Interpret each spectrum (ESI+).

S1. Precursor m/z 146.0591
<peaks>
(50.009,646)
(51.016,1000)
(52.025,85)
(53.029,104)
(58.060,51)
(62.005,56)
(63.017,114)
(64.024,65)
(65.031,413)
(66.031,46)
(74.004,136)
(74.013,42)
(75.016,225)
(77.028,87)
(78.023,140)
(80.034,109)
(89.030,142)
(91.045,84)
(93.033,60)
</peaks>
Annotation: Composition C9H8NO+; not identified further. Some main peaks are unassigned, so the spectrum may be mixed. Eluted at 1.1 min.

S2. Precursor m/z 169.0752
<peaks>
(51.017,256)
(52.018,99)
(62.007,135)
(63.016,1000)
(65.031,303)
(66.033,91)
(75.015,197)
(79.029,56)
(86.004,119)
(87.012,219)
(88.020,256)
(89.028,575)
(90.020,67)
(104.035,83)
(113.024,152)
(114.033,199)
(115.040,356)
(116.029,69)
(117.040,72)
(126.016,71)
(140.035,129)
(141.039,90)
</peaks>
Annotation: Composition C11H9N2+; not identified further. A better scan would help confirm this. Some main peaks are unassigned, so the spectrum may be mixed. Eluted at 1.1 min.

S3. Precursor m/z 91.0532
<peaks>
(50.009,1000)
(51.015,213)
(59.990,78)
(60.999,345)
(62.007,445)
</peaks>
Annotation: Ion formula probably C7H7+. A better scan would help confirm this. Some main peaks are unassigned, so the spectrum may be mixed. Eluted at 1.1 min.

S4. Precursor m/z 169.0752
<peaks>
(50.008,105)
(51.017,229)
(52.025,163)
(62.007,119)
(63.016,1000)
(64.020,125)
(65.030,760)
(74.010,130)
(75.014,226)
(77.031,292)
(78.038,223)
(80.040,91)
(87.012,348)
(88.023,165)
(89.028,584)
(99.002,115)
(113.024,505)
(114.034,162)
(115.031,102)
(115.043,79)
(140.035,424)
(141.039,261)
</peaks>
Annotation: Composition C11H9N2+; not identified further. A better scan would help confirm this. Some main peaks are unassigned, so the spectrum may be mixed. Eluted at 1.1 min.

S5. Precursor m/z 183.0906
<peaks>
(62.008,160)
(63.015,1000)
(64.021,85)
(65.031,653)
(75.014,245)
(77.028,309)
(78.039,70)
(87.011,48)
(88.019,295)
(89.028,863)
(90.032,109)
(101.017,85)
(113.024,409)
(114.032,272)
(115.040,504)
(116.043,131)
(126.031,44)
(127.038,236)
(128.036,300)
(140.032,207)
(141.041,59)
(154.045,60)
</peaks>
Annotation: Ion formula probably C12H11N2+. A better scan would help confirm this. Some main peaks are unassigned, so the spectrum may be mixed. Eluted at 1.1 min.

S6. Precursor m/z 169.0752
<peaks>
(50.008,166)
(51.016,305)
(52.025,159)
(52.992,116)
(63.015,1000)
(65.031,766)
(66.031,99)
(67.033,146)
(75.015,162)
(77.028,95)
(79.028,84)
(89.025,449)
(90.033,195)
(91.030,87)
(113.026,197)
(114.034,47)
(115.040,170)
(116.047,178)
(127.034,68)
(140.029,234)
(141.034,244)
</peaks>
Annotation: Composition C11H9N2+; not identified further. A better scan would help confirm this. Some main peaks are unassigned, so the spectrum may be mixed. Eluted at 1.1 min.

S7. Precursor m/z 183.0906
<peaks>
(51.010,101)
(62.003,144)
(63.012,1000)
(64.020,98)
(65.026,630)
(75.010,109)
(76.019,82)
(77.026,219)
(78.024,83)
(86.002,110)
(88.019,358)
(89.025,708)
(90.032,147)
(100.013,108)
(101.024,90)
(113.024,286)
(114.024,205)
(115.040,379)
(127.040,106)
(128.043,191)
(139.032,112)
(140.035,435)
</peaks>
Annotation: Ion formula probably C12H11N2+. A better scan would help confirm this. Eluted at 1.1 min.

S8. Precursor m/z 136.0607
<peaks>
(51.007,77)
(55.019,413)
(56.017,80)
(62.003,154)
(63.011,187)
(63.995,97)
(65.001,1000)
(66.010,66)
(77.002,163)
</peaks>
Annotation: Ion formula probably C5H6N5+. A better scan would help confirm this. Some main peaks are unassigned, so the spectrum may be mixed. Eluted at 1.1 min.

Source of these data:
Species: Antarctic bacteria
Mass spectrometer: Agilent QTOF
Study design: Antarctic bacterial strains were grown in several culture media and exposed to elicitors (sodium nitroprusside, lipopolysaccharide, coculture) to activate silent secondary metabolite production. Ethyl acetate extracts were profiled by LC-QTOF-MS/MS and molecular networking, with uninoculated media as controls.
Medium: M1
Study: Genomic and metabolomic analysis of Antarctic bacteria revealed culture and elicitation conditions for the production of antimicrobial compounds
